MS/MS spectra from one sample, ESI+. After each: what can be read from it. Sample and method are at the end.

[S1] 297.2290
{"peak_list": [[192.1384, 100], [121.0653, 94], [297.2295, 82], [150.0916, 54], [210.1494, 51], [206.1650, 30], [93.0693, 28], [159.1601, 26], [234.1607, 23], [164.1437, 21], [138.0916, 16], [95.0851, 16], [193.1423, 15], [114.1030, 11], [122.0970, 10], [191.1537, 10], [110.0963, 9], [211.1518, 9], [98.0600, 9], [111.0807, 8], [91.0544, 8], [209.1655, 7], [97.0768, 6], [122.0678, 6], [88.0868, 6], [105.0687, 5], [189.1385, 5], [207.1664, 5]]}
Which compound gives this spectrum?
Losses from the precursor: C3H9NO2 to 206.1650. Fragments with one fitting formula: 164.1437 C11H18N+, 159.1601 C7H19N4+, 150.0916 C9H12NO+, 138.0916 C8H12NO+, 122.0970 C8H12N+, 110.0963 C7H12N+, 97.0768 C5H9N2+, 95.0851 C7H11+, 93.0693 C7H9+, 91.0544 C7H7+, 88.0868 C3H10N3+. Tentative formulas, best first: C15H29N4O2+ (93% of fragment height). Observed at 234 s.

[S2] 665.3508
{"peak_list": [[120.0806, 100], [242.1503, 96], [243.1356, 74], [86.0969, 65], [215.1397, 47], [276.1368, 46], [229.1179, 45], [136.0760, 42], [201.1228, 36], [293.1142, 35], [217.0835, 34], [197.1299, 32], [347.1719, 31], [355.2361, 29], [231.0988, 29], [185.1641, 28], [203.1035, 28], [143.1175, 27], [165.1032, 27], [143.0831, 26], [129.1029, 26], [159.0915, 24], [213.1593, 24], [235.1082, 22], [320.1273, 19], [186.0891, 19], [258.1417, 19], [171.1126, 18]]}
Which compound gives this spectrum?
Fragments with one fitting formula: 159.0915 C10H11N2+, 136.0760 C8H10NO+, 129.1029 C6H13N2O+, 120.0806 C8H10N+, 86.0969 C5H12N+. Observed at 229 s.

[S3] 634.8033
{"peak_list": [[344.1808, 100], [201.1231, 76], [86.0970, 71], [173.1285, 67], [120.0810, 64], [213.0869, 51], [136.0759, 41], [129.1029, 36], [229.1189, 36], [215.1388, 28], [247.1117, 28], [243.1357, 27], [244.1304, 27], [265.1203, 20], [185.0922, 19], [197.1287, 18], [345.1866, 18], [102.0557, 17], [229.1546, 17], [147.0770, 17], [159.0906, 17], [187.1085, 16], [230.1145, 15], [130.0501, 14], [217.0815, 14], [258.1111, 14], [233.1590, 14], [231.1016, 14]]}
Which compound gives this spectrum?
Fragments with one fitting formula: 147.0770 C5H11N2O3+, 130.0501 C5H8NO3+, 129.1029 C6H13N2O+, 120.0810 C8H10N+, 102.0557 C4H8NO2+, 86.0970 C5H12N+. Observed at 225 s.

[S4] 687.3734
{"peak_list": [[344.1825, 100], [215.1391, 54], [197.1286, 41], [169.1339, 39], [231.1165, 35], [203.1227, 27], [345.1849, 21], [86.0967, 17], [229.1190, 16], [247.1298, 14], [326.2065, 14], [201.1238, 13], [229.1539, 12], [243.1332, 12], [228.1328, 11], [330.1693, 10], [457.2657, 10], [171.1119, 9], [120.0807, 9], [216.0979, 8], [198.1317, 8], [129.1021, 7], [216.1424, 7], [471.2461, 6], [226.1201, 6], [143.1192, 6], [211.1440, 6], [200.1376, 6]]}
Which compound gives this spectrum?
Fragments with one fitting formula: 120.0807 C8H10N+, 86.0967 C5H12N+. Observed at 240 s.

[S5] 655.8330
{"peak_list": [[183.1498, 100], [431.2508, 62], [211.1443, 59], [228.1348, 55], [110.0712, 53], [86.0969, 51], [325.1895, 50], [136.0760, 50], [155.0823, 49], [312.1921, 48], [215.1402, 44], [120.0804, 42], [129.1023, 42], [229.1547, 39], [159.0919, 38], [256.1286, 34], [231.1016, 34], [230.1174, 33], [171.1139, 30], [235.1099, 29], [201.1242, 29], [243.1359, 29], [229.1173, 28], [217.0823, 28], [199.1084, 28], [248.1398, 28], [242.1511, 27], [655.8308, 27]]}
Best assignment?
Fragments with one fitting formula: 159.0919 C10H11N2+, 136.0760 C8H10NO+, 120.0804 C8H10N+, 110.0712 C5H8N3+, 86.0969 C5H12N+. Observed at 227 s.

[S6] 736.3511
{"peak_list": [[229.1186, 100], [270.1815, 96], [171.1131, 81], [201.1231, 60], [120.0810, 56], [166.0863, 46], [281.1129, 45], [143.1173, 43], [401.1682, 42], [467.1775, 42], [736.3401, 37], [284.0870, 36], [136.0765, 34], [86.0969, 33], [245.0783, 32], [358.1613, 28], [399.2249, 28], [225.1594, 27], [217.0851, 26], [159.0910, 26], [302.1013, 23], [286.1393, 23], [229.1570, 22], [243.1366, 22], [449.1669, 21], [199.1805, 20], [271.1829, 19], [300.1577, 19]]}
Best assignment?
Fragments with one fitting formula: 136.0765 C8H10NO+, 120.0810 C8H10N+, 86.0969 C5H12N+. Observed at 238 s.

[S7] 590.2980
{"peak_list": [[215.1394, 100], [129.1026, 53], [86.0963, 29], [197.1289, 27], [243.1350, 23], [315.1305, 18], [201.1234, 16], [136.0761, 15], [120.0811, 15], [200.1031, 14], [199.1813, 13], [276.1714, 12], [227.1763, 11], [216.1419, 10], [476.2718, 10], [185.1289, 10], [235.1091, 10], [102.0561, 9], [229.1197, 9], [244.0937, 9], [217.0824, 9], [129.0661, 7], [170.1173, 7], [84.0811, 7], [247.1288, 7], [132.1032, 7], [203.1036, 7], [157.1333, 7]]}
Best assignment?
Fragments with one fitting formula: 136.0761 C8H10NO+, 129.1026 C6H13N2O+, 129.0661 C5H9N2O2+, 120.0811 C8H10N+, 86.0963 C5H12N+, 84.0811 C5H10N+. Observed at 228 s.

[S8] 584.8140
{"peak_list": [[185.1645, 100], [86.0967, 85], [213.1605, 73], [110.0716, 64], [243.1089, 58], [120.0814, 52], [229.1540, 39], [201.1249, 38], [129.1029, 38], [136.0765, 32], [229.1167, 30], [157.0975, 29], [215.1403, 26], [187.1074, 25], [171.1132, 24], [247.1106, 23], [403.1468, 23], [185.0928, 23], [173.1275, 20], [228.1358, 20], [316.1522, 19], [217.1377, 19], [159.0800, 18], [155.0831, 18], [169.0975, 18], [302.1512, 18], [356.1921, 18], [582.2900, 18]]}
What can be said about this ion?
Fragments with one fitting formula: 171.1132 C8H15N2O2+, 157.0975 C7H13N2O2+, 136.0765 C8H10NO+, 129.1029 C6H13N2O+, 120.0814 C8H10N+, 86.0967 C5H12N+. Observed at 233 s.

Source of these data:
Sample origin: Kyphosus
Instrument: maXis
This injection: material: gut digesta; extract: 50% MeOH/H2O; gut section: midgut 3; method: polar C18, ESI positive, DDA, maXis HD
Dataset: Fishgut Samples from Kona June 2019
Repository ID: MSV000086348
